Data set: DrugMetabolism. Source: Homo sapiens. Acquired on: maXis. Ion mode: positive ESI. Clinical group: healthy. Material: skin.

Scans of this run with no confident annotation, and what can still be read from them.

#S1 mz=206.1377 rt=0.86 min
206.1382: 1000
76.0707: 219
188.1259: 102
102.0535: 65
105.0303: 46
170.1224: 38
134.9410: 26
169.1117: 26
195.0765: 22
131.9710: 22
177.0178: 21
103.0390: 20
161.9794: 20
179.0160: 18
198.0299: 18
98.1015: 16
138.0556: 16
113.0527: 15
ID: Composition C9H20NO4+; not identified further.

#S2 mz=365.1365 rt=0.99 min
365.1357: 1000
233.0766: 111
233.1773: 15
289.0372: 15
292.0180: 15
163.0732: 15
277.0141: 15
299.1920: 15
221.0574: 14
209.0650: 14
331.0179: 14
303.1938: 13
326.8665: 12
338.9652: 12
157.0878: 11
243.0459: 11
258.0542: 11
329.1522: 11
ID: Tentatively Di(propylene glycol) dibenzoate, CC(COCC(C)OC(=O)c1ccccc1)OC(=O)c1ccccc1 (C20H22O5, [M+Na]+). Class: Benzene and substituted derivatives. Another ion of the same compound would help confirm this.
Assigned peaks: 233.0766 = C11H14NaO4+ (C9H8O lost) | 365.1357 = C20H22NaO5+ (precursor)

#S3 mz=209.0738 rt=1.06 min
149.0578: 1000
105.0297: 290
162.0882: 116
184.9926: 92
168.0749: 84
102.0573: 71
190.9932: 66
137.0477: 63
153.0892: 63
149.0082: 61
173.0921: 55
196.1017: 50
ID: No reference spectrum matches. Ranked ion formulas (unconfirmed): C11H14O2P+, score 0.12.

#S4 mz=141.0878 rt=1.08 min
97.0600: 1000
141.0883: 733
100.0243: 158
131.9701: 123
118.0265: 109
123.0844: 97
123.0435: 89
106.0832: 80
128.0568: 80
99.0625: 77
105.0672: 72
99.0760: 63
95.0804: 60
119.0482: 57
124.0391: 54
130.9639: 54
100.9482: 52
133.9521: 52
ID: Tentative composition C6H14NaO2+. A better scan would help confirm this. Some main peaks are unassigned, so the spectrum may be mixed.

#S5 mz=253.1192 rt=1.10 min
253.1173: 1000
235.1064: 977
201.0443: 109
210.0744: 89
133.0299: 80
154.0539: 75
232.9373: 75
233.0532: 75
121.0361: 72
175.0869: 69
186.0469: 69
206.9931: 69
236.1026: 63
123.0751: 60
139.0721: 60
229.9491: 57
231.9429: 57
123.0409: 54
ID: C12H17N2O4+; most likely C12H16N2O4 as [M+H]+. No structure assigned. A better scan would help confirm this.
Assigned peaks: 123.0409 = C2H7N2O4+ (C10H10 lost) | 123.0751 = C3H11N2O3+ (C9H6O lost) | 139.0721 = C3H11N2O4+ (C9H6 lost) | 175.0869 = C10H11N2O+ (C2H6O3 lost) | 210.0744 = C10H12NO4+ (C2H5N lost) | 235.1064 = C12H15N2O3+ (H2O lost) | 253.1173 = C12H17N2O4+ (precursor)

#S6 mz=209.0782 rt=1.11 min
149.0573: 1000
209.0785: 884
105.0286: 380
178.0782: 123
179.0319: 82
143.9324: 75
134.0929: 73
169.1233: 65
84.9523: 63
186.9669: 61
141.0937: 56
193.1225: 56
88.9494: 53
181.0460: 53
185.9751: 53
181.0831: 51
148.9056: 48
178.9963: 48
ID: Tentative composition C9H14NaO4+. A better scan would help confirm this.
Assigned peaks: 149.0573 = C7H10NaO2+ (C2H4O2 lost) | 179.0319 = C7H8NaO4+ (C2H6 lost) | 181.0460 = C7H10NaO4+ (C2H4 lost) | 181.0831 = C8H14NaO3+ (CO lost) | 209.0785 = C9H14NaO4+ (precursor)

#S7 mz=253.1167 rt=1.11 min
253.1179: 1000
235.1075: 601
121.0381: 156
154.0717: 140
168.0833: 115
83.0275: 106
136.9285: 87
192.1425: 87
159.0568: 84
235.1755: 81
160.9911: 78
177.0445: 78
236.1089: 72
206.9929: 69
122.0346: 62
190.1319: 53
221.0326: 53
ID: Tentative composition C12H17N2O4+. A better scan would help confirm this.
Assigned peaks: 121.0381 = C6H5N2O+ (C6H12O3 lost) | 235.1075 = C12H15N2O3+ (H2O lost) | 253.1179 = C12H17N2O4+ (precursor)

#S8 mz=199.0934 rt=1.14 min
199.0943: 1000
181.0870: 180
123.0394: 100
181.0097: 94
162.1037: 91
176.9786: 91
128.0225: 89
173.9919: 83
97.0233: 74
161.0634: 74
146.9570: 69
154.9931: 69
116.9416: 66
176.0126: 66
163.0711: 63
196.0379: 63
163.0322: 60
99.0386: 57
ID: Tentative composition C8H16NaO4+. Another ion of the same compound would help confirm this.

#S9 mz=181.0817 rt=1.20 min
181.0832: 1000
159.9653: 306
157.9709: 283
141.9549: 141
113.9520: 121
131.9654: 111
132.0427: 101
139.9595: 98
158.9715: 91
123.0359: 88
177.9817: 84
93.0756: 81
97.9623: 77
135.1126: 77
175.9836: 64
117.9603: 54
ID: Tentative composition C8H14NaO3+. Another ion of the same compound would help confirm this. Some main peaks are unassigned, so the spectrum may be mixed.

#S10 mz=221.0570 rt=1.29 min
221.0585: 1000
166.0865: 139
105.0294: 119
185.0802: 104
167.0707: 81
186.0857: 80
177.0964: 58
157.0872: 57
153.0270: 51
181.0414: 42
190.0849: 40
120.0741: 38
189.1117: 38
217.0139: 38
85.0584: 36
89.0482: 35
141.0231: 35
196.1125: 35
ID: Tentative composition C10H10ClN4+. A better scan would help confirm this.

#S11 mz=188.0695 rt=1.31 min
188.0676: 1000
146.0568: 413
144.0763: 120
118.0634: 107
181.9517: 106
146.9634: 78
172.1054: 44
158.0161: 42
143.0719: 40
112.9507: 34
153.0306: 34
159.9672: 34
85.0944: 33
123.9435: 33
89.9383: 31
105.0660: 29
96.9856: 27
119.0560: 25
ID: Tentative composition C11H10NO2+.

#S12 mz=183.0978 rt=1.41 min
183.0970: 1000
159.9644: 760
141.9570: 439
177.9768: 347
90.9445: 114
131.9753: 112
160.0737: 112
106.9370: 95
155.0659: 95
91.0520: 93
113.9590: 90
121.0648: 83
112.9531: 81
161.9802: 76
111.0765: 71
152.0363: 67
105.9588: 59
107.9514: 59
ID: Reads as inorganic or metal-containing ion. A better scan would help confirm this.

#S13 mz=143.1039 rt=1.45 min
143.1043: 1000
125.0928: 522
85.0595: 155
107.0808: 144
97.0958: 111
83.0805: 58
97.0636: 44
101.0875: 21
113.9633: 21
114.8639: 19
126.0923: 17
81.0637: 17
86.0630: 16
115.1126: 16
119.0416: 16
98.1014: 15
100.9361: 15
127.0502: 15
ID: Tentative composition C6H16NaO2+. Another ion of the same compound would help confirm this.
Assigned peaks: 97.0636 = C4H10NaO+ (C2H6O lost) | 125.0928 = C6H14NaO+ (H2O lost) | 143.1043 = C6H16NaO2+ (precursor)

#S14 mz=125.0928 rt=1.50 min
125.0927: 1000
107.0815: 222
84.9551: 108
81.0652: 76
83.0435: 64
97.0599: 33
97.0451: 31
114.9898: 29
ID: Tentative composition C6H14NaO+. A better scan would help confirm this.

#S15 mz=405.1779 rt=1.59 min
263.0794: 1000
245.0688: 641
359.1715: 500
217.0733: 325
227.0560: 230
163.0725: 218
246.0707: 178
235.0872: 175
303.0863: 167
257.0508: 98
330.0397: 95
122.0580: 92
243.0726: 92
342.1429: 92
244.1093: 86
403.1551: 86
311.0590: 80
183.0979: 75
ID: Tentative composition C24H25N2O4+. A better scan would help confirm this.
Assigned peaks: 122.0580 = C7H8NO+ | 217.0733 = C15H9N2+ (C9H16O4 lost) | 235.0872 = C15H11N2O+ (C9H14O3 lost) | 244.1093 = C18H14N+ (C6H11NO4 lost) | 245.0688 = C16H9N2O+ (C8H16O3 lost) | 263.0794 = C16H11N2O2+ (C8H14O2 lost) | 359.1715 = C23H23N2O2+ (CH2O2 lost)

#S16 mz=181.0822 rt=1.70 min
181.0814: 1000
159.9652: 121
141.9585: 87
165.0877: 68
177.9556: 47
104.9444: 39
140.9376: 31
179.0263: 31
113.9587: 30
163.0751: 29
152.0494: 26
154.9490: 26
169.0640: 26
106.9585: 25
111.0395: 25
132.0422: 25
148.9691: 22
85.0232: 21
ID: Reads as inorganic or metal-containing ion. A better scan would help confirm this.

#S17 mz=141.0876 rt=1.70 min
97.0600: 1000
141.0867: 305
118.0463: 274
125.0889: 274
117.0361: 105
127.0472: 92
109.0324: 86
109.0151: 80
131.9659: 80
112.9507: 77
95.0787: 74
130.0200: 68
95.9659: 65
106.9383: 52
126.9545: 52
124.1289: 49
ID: Tentative composition C6H14NaO2+. A better scan would help confirm this. Some main peaks are unassigned, so the spectrum may be mixed.

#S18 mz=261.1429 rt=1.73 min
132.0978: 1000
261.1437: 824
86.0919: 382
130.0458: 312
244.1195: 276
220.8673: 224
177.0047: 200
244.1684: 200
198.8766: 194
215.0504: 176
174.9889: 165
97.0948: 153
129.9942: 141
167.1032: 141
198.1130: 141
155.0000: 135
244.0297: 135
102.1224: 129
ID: Tentative composition C11H21N2O5+.

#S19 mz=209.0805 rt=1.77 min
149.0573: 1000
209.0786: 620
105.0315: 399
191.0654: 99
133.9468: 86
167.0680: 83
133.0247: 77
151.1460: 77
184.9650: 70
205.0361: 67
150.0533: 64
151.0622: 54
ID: Tentative composition C11H13O4+.

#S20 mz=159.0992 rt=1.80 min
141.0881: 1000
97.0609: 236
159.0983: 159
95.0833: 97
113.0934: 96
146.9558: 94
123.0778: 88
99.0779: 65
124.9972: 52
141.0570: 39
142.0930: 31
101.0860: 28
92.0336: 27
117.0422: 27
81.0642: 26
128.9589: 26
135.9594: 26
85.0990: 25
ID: Tentative composition C6H16NaO3+. Another ion of the same compound would help confirm this.
Assigned peaks: 97.0609 = C4H10NaO+ (C2H6O2 lost) | 141.0881 = C6H14NaO2+ (H2O lost) | 159.0983 = C6H16NaO3+ (precursor)

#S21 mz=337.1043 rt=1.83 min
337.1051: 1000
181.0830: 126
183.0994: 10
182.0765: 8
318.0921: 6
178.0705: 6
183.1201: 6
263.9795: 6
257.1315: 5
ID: Tentative composition C18H18NaO5+. Another ion of the same compound would help confirm this.

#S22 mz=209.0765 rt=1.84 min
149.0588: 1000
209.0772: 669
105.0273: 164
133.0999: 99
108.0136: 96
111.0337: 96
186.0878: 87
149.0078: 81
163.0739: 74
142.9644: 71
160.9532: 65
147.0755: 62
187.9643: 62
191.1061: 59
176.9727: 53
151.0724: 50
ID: Tentative composition C9H14NaO4+. A better scan would help confirm this.
Assigned peaks: 149.0588 = C9H9O2+ (H5NaO2 lost) | 151.0724 = C7H12NaO2+ (C2H2O2 lost) | 163.0739 = C8H12NaO2+ (CH2O2 lost) | 209.0772 = C9H14NaO4+ (precursor)

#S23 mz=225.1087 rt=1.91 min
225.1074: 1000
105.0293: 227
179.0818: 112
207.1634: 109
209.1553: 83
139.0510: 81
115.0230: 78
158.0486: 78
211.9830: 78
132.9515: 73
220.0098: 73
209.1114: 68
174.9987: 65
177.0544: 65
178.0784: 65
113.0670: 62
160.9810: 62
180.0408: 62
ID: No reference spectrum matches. No formula scored well.

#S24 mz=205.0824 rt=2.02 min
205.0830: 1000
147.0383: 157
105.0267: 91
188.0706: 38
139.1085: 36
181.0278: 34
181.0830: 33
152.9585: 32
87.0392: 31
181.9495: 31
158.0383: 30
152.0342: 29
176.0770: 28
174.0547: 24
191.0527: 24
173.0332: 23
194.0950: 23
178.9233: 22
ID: Tentative composition C10H14NaO3+. A better scan would help confirm this.

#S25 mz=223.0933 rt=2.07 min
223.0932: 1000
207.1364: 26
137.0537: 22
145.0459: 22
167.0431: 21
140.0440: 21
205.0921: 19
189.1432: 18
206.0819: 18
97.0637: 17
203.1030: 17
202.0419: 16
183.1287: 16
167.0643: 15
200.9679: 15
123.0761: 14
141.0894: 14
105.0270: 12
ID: Tentative composition C10H16NaO4+. A better scan would help confirm this.
